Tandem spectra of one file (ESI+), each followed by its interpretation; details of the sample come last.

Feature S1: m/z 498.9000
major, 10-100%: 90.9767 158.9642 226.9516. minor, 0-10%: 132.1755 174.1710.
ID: Probably not a sample metabolite as such: salt cluster ion, C7H3O10F6Na6+. Eluted at 449 s.

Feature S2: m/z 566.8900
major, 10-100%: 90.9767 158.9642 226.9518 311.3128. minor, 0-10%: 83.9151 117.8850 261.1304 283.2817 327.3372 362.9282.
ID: Likely inorganic or metal-containing ion. Eluted at 447 s.

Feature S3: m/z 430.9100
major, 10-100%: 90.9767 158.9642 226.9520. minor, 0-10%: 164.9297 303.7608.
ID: Likely inorganic or metal-containing ion. Eluted at 449 s.

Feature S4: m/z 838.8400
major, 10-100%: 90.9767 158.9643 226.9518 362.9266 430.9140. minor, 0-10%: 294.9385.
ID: Probably not a sample metabolite as such: salt cluster ion, C9H8O17F12P2Na7+. This scan alone may not settle the call. Eluted at 450 s.

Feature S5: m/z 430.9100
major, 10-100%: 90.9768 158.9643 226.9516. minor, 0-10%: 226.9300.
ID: Likely inorganic or metal-containing ion. Eluted at 438 s.

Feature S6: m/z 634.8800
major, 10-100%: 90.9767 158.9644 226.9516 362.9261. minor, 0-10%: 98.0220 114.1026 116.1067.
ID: Likely inorganic or metal-containing ion. Eluted at 447 s.

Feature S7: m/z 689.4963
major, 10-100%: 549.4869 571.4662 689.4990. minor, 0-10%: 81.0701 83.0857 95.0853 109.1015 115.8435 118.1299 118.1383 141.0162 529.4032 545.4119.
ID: Tentative composition C39H70NaO8+. Eluted at 451 s.
Fragment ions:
81.0701 C6H9+
83.0857 C6H11+
95.0853 C7H11+
109.1015 C8H13+
141.0162 C4H6NaO4+
529.4032 C28H58NaO7+ (C11H12O lost)
571.4662 C35H64NaO4+ (C4H6O4 lost)
689.4990 precursor

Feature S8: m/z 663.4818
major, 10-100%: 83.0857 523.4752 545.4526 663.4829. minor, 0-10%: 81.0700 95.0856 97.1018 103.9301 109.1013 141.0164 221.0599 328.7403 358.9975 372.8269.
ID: Tentative composition C37H68NaO8+. Eluted at 448 s.
Fragment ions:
81.0700 C6H9+
83.0857 C6H11+
95.0856 C7H11+
97.1018 C7H13+
109.1013 C8H13+
141.0164 C4H6NaO4+
663.4829 precursor

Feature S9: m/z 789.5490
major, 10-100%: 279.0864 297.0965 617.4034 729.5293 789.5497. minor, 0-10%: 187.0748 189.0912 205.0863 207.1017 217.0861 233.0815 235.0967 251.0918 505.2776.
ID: Tentative composition C44H78NaO10+. Eluted at 434 s.
Fragment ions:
189.0912 C12H13O2+
205.0863 C12H13O3+
207.1017 C12H15O3+
217.0861 C13H13O3+
233.0815 C13H13O4+
251.0918 C13H15O5+
505.2776 C26H42NaO8+
617.4034 C34H58NaO8+ (C10H20O2 lost)
729.5293 C42H74NaO8+ (C2H4O2 lost)
789.5497 precursor

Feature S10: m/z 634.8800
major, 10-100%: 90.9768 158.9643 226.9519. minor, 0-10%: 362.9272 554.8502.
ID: Likely inorganic or metal-containing ion. Eluted at 442 s.

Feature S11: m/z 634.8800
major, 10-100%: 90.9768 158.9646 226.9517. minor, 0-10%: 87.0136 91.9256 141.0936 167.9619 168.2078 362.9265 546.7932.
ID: Likely inorganic or metal-containing ion. Eluted at 437 s.

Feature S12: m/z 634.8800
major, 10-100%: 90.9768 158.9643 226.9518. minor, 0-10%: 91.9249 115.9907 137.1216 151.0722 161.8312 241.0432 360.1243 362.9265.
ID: Likely inorganic or metal-containing ion. Eluted at 456 s.

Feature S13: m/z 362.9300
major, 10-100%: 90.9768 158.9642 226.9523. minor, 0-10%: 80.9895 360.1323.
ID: Probably not a sample metabolite as such: salt cluster ion, C2H9O10SNa6+. Eluted at 448 s.

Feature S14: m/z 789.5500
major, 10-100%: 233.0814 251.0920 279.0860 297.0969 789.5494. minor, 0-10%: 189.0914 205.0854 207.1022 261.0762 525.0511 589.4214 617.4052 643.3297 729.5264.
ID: Tentative composition C44H78NaO10+. Eluted at 445 s.
Fragment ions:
189.0914 C12H13O2+
207.1022 C12H15O3+
233.0814 C13H13O4+
251.0920 C13H15O5+
617.4052 C34H58NaO8+ (C10H20O2 lost)
729.5264 C42H74NaO8+ (C2H4O2 lost)
789.5494 precursor

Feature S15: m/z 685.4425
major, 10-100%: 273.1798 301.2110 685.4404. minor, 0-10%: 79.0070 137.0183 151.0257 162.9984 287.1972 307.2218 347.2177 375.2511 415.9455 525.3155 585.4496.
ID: Tentative composition C42H63NaO4P+. This ion alone may not settle the call. Eluted at 452 s.

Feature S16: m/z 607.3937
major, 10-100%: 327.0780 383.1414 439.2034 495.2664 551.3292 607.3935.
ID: Tentative composition C38H56O4P+. This scan alone may not settle the call. Eluted at 459 s.
Chance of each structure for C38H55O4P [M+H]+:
CC(C)(C)c1ccc(OP(=O)(Oc2ccc(C(C)(C)C)cc2C(C)(C)C)Oc2ccc(C(C)(C)C)cc2C(C)(C)C)cc1 (in silico), p=0.10
something else, p=0.90
Fragment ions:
383.1414 C22H24O4P+
439.2034 C26H32O4P+ (C12H24 lost)
495.2664 C30H40O4P+ (C8H16 lost)
551.3292 C34H48O4P+ (C4H8 lost)
607.3935 precursor

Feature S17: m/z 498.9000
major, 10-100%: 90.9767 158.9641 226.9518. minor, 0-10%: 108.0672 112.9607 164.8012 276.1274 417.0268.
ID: Probably not a sample metabolite as such: salt cluster ion, C7H3O10F6Na6+. Eluted at 433 s.

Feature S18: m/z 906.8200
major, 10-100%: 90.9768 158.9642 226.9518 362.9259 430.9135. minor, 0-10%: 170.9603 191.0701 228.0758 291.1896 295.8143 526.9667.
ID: Probably not a sample metabolite as such: salt cluster ion, C13H13O26Na14+. This scan alone may not settle the call. Eluted at 454 s.

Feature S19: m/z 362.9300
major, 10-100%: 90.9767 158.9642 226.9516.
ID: Probably not a sample metabolite as such: salt cluster ion, C2H9O10SNa6+. Eluted at 437 s.

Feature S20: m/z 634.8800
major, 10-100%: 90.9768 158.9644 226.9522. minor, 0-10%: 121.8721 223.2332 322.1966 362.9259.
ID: Likely inorganic or metal-containing ion. Eluted at 431 s.

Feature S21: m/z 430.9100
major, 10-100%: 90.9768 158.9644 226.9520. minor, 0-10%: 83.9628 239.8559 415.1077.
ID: Likely inorganic or metal-containing ion. Eluted at 455 s.

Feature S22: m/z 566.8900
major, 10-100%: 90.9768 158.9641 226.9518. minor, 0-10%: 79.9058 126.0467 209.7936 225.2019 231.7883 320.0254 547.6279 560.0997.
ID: Likely inorganic or metal-containing ion. Eluted at 453 s.

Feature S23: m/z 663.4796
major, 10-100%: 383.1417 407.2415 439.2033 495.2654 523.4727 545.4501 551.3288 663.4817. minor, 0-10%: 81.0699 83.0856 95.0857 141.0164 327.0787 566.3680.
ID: The ion is C37H68NaO8+. This scan alone may not settle the call. Eluted at 451 s.

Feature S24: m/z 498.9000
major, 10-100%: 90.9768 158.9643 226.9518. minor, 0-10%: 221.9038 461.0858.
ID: Probably not a sample metabolite as such: salt cluster ion, C7H3O10F6Na6+. Eluted at 455 s.

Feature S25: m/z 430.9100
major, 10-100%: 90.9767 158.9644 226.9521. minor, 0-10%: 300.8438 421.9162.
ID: Likely inorganic or metal-containing ion. Eluted at 433 s.

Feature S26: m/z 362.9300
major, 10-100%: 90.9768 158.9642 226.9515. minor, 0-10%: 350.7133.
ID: Probably not a sample metabolite as such: salt cluster ion, C2H9O10SNa6+. Eluted at 432 s.

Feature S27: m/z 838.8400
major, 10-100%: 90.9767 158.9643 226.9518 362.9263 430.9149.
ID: Probably not a sample metabolite as such: salt cluster ion, C12O12F18Na7+. This scan alone may not settle the call. Eluted at 460 s.

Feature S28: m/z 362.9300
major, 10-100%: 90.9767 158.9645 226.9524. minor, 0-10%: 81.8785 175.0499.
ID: Probably not a sample metabolite as such: salt cluster ion, C2H9O10SNa6+. Eluted at 455 s.

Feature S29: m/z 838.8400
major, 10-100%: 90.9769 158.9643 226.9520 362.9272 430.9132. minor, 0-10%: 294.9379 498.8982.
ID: Probably not a sample metabolite as such: salt cluster ion, C9H8O17F12P2Na7+. This scan alone may not settle the call. Eluted at 453 s.

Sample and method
Organism: Bacillus subtilis
Instrument: Q Exactive
Preparation in this study: Cultures in LB at 30 C for 18 h; cells quenched in cold methanol, sonicated, dried, resuspended in 50% methanol with 1% formic acid; C18 Kinetex column, Q-Exactive positive DDA, resolution 17,500.
Sample: medium: LB
Title: Bacilus subtilis fungus interaction II
